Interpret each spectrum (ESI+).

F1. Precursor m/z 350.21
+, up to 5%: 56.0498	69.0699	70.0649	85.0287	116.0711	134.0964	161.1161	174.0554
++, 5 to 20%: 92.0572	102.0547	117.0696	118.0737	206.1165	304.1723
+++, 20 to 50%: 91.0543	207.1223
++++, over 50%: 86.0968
Fragments with one fitting formula: 117.0696 C9H9+, 91.0543 C7H7+, 86.0968 C5H12N+. Possible markers: 91.0543 (benzyl or tropylium), 86.0968 (leucine or isoleucine immonium). Formula: undetermined. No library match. RT = 4.6 min

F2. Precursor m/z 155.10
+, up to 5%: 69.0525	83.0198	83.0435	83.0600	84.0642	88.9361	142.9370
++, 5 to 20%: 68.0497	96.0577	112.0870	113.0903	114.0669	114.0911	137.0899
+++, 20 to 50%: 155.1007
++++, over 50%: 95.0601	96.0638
Formula: undetermined. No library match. RT = 6.8 min

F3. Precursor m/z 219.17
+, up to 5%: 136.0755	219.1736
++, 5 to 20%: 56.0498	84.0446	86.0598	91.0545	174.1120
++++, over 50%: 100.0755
Fragments with one fitting formula: 100.0755 C5H10NO+, 86.0598 C4H8NO+, 56.0498 C3H6N+. Formula: undetermined. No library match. RT = 5.5 min

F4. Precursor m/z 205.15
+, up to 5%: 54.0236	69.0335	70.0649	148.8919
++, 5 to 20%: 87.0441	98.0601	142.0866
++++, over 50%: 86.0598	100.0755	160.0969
Formula: undetermined. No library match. RT = 5.8 min

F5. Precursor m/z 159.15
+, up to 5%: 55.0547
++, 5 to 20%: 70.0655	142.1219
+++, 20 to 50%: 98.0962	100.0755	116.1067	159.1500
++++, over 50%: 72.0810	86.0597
Fragments with one fitting formula: 100.0755 C5H10NO+, 86.0597 C4H8NO+, 72.0810 C4H10N+. Formula: undetermined. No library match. RT = 6.2 min

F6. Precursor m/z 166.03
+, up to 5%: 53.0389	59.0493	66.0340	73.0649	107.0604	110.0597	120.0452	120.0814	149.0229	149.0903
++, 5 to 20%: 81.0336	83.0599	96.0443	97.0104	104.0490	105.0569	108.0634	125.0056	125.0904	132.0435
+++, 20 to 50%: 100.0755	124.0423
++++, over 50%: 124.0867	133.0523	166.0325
Fragments with one fitting formula: 104.0490 C7H6N+. Formula: undetermined. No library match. RT = 5.1 min

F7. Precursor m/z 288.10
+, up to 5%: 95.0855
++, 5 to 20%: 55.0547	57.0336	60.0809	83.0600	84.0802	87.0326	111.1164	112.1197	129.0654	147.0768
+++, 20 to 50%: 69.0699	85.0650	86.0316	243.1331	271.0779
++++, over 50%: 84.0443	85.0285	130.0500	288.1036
Fragments with one fitting formula: 130.0500 C5H8NO3+, 85.0285 C4H5O2+, 84.0443 C4H6NO+. Possible markers: 85.0285 (the acylcarnitine marker), 84.0443 (glutamate or glutamine fragment). Formula: undetermined. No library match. RT = 5.3 min

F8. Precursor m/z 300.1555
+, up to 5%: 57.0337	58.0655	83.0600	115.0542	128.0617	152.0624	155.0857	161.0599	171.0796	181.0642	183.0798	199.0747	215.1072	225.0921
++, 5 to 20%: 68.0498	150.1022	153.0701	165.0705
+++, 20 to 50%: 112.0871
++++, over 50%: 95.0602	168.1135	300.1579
Fragments with one fitting formula: 168.1135 C8H14N3O+, 112.0871 C5H10N3+, 95.0602 C5H7N2+. Formula: undetermined. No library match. RT = 6.5 min

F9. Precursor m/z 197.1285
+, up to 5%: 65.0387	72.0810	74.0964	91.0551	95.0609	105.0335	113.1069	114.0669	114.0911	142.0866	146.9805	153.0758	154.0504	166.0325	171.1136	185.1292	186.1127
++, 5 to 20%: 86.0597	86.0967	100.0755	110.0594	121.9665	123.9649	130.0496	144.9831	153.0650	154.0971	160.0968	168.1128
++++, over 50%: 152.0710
Fragments with one fitting formula: 154.0971 C7H12N3O+, 152.0710 C8H10NO2+, 100.0755 C5H10NO+. Formula: undetermined. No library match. RT = 6.2 min

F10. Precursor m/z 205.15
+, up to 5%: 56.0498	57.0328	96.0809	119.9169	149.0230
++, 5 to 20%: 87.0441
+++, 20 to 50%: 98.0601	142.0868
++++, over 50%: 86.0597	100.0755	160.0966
Formula: undetermined. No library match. RT = 6.3 min

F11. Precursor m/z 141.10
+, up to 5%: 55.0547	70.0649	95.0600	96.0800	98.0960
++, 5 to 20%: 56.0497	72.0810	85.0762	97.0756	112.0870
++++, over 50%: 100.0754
Fragments with one fitting formula: 100.0754 C5H10NO+, 97.0756 C5H9N2+, 72.0810 C4H10N+. Formula: undetermined. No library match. RT = 6.8 min

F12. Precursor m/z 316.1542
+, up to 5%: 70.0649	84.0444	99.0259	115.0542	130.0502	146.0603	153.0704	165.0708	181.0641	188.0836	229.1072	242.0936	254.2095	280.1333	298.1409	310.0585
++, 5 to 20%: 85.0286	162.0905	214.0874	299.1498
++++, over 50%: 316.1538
Fragments with one fitting formula: 153.0704 C12H9+, 85.0286 C4H5O2+, 84.0444 C4H6NO+. Possible markers: 84.0444 (glutamate or glutamine fragment). Formula: undetermined. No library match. RT = 5.0 min

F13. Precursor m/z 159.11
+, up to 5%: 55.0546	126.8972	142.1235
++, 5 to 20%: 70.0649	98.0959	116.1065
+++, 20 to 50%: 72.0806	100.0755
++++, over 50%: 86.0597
Formula: undetermined. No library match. RT = 5.4 min

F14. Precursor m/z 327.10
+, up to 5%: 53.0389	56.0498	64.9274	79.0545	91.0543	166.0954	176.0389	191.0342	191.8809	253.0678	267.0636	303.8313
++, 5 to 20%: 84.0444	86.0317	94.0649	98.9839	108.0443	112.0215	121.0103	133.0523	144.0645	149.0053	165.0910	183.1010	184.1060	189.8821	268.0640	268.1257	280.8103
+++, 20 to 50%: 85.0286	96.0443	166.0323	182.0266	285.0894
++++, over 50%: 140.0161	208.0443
Fragments with one fitting formula: 108.0443 C6H6NO+, 96.0443 C5H6NO+, 85.0286 C4H5O2+. Formula: undetermined. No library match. RT = 4.5 min

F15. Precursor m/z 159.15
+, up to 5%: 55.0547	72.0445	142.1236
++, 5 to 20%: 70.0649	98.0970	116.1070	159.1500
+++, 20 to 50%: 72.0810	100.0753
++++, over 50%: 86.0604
Fragments with one fitting formula: 100.0753 C5H10NO+, 86.0604 C4H8NO+, 72.0810 C4H10N+. Formula: undetermined. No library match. RT = 5.3 min

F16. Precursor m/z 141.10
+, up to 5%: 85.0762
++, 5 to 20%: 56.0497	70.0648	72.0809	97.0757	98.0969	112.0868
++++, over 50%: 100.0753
Fragments with one fitting formula: 100.0753 C5H10NO+, 97.0757 C5H9N2+, 72.0809 C4H10N+. Formula: undetermined. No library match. RT = 6.1 min

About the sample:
Source: Homo sapiens
Acquired on: Q Exactive
Preparation in this study: Urine (5 uL) extracted in chloroform/methanol/water (1:3:1) at 4 C, centrifuged; pHILIC (ZIC-pHILIC) LC, Q Exactive Orbitrap, positive mode Top5/Top10 MS/MS.
This injection: material: urine; smoking: ExSmoker; method: pHILIC, Q Exactive, positive mode MS/MS; extract: chloroform/methanol/water (1:3:1); clinical group: resistant hypertension patients
Project: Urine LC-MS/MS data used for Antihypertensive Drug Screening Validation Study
